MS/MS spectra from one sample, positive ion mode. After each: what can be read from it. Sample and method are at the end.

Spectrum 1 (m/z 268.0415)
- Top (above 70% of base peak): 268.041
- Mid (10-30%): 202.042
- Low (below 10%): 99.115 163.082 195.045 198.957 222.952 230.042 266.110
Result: The ion is C10H12FNNaO3S+. Another ion of the same compound would help confirm this. RT = 211 s

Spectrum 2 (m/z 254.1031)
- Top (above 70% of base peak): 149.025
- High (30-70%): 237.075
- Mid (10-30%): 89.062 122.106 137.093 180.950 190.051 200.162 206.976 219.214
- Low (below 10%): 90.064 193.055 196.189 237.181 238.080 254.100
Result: Ion formula probably C12H16NO5+. RT = 211 s

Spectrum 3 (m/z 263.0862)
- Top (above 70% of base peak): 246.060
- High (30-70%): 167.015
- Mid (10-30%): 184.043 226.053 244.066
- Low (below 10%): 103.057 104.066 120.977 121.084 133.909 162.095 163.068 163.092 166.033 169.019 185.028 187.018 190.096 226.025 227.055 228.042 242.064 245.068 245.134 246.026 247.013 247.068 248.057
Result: Likely 4-(2-acetamidoethyl)benzenesulfonyl fluoride, CC(=O)NCCc1ccc(S(=O)(=O)F)cc1 (C10H12FNO3S, [M+NH4]+). Class: Benzene and substituted derivatives. RT = 214 s.
Peaks:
187.018 C6H7N2O3S+ (C4H9F lost)
244.066 C10H13FN2O2S+•
246.060 C10H13FNO3S+ (NH3 lost)
Possible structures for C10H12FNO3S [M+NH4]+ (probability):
4-(2-acetamidoethyl)benzenesulfonyl fluoride, CC(=O)NCCc1ccc(S(=O)(=O)F)cc1 0.73
none of these 0.27

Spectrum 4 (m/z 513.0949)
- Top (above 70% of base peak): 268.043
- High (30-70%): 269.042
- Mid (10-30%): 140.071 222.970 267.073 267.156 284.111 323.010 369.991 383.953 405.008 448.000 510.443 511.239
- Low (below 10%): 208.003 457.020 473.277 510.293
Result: Tentatively 4-(2-acetamidoethyl)benzenesulfonyl fluoride, CC(=O)NCCc1ccc(S(=O)(=O)F)cc1 (C10H12FNO3S, [2M+Na]+). Another ion of the same compound would help confirm this. RT = 214 s.
Peaks:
383.953 C13H7F2NaO6S2+•

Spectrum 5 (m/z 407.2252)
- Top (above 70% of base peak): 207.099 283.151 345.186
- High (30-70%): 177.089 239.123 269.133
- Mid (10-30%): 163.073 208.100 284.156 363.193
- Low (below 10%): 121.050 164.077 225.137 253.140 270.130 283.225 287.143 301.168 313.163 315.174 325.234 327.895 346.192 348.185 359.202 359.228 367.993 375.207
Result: Ion C15H31N6O7+, likely [M+H]+ of C15H30N6O7; structure open. RT = 217 s.
Peaks:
163.073 C6H7N6+
177.089 C7H9N6+
239.123 C8H19N2O6+
253.140 C9H21N2O6+
269.133 C9H21N2O7+
270.130 C8H20N3O7+
283.151 C10H23N2O7+
283.225 C13H27N6O+
345.186 C13H25N6O5+ (C2H6O2 lost)
348.185 C13H26N5O6+ (C2H5NO lost)
359.202 C14H27N6O5+ (CH4O2 lost)
Possible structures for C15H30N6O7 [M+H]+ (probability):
COCOCN(COC)c1nc(N(CO)COC)nc(N(COC)COC)n1 0.49
none of these 0.51

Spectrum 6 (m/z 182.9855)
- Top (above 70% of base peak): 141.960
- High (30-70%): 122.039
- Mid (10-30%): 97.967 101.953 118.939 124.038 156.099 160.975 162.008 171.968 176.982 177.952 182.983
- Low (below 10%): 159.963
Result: Reads as inorganic or metal-containing ion. A better scan would help confirm this. RT = 220 s

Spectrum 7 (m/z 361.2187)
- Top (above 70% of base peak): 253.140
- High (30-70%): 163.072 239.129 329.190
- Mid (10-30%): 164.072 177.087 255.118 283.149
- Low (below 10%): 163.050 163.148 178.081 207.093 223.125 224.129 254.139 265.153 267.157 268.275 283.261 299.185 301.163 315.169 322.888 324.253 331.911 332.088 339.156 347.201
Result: Ion formula probably C14H29N6O5+. A better scan would help confirm this. RT = 221 s.
Peaks:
163.050 C8H7N2O2+
178.081 C5H12N3O4+
347.201 C13H27N6O5+ (CH2 lost)

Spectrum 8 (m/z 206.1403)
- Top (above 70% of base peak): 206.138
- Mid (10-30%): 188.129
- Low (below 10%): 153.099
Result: Ion formula probably C9H20NO4+. A better scan would help confirm this. RT = 223 s.
Peaks:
188.129 C9H18NO3+ (H2O lost)
206.138 C9H20NO4+ (precursor)
Possible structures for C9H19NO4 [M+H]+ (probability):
Dexpanthenol, CC(C)(CO)C(O)C(=O)NCCCO 0.23
2-(hydroxymethyl)-6-propylpiperidine-3,4,5-triol, CCCC1NC(CO)C(O)C(O)C1O 0.04
2-propylazepane-3,4,5,6-tetrol, CCCC1NCC(O)C(O)C(O)C1O 0.03
none of these 0.70

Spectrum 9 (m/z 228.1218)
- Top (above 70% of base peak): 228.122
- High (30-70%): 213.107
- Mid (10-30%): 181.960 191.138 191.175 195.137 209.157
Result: Ion formula probably C9H19NNaO4+. Another ion of the same compound would help confirm this. Much of the strong signal is not assigned to this ion. RT = 223 s

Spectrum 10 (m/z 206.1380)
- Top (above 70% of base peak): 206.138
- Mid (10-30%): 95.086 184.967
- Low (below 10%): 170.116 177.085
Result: Ion formula probably C9H20NO4+. A better scan would help confirm this. RT = 228 s

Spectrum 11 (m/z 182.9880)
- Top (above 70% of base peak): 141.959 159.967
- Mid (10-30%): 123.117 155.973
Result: Reads as inorganic or metal-containing ion. RT = 233 s

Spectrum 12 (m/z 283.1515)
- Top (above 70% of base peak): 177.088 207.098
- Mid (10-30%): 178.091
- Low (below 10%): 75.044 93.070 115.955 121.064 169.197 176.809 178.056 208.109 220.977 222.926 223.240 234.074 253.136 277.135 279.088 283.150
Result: Ion formula probably C11H19N6O3+. Possibly formed in the source. RT = 235 s.
Peaks:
75.044 C3H7O2+
177.088 C7H9N6+
207.098 C8H11N6O+ (C3H8O2 lost)
208.109 C10H14N3O2+ (CH5N3O lost)
283.150 C11H19N6O3+ (precursor)

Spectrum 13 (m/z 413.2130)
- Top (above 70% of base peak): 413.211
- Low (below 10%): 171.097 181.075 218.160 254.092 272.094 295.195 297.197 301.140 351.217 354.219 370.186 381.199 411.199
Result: The ion is C15H30N6NaO6+. Another ion of the same compound would help confirm this. RT = 237 s

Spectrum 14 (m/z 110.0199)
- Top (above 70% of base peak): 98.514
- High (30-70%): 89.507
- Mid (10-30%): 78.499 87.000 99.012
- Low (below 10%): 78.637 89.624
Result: Probably not a sample metabolite as such: magnesium adduct ion, MgC2H7O2Na+. A better scan would help confirm this. RT = 240 s

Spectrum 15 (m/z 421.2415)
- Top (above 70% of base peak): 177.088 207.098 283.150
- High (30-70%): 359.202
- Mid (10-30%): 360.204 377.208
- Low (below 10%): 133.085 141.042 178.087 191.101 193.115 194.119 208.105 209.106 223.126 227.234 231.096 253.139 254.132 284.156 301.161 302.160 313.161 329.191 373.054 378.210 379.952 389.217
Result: Likely COCOCN(COC)c1nc(N(COC)COC)nc(N(COC)COC)n1 (C16H32N6O7, [M+H]+). Class: Organonitrogen compounds. RT = 241 s.
Peaks:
177.088 C7H9N6+
178.087 C10H12NO2+
209.106 C14H13N2+
253.139 C9H21N2O6+
283.150 C10H23N2O7+
329.191 C13H25N6O4+ (C3H8O3 lost)
359.202 C14H27N6O5+ (C2H6O2 lost)
Possible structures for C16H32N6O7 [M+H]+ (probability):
COCOCN(COC)c1nc(N(COC)COC)nc(N(COC)COC)n1 0.74
none of these 0.26

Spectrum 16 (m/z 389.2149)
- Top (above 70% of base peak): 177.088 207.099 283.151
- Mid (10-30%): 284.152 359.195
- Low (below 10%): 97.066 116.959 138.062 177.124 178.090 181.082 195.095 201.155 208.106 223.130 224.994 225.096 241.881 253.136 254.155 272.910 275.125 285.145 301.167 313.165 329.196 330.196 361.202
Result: Ion C15H29N6O6+, likely [M+H]+ of C15H28N6O6; structure open. RT = 242 s.
Peaks:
207.099 C8H11N6O+
283.151 C11H19N6O3+
Possible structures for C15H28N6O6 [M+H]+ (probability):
COCN(COC)c1nc(N(COC)COC)nc(N2COC(C)OC2)n1 0.10
COCN(COC)c1nc(N(COC)COC)nc(N(COC)C(C)=O)n1 (in silico) 0.03
none of these 0.87

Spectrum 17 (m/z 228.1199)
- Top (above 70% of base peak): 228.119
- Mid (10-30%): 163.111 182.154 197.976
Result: Ion formula probably C9H19NNaO4+. Another ion of the same compound would help confirm this. RT = 243 s

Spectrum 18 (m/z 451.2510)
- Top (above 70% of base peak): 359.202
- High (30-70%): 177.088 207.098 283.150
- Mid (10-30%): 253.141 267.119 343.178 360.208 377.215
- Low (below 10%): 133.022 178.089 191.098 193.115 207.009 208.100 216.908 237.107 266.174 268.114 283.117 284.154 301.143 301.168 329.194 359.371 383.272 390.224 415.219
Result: Ion formula probably C17H35N6O8+. RT = 248 s.
Peaks:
237.107 C8H17N2O6+
267.119 C9H19N2O7+
283.150 C10H23N2O7+
359.202 C14H27N6O5+ (C3H8O3 lost)
377.215 C14H29N6O6+ (C3H6O2 lost)
Possible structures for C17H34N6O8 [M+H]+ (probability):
COCOCN(COC)c1nc(N(COC)COC)nc(N(COC)COCOC)n1 0.17
none of these 0.83

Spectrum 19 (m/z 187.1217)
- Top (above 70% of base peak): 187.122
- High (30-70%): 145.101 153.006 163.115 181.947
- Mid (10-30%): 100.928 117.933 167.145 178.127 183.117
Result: Ion formula probably C10H16N2Na+. Another ion of the same compound would help confirm this. Much of the strong signal is not assigned to this ion. RT = 248 s

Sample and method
Source: Homo sapiens
Acquired on: maXis
This injection: extract: methanol-water (4:1); method: C18 reverse phase, ESI positive, maXis; dentition stage: Mixed; material: saliva; clinical group: healthy, caries free
Data set: Children Saliva
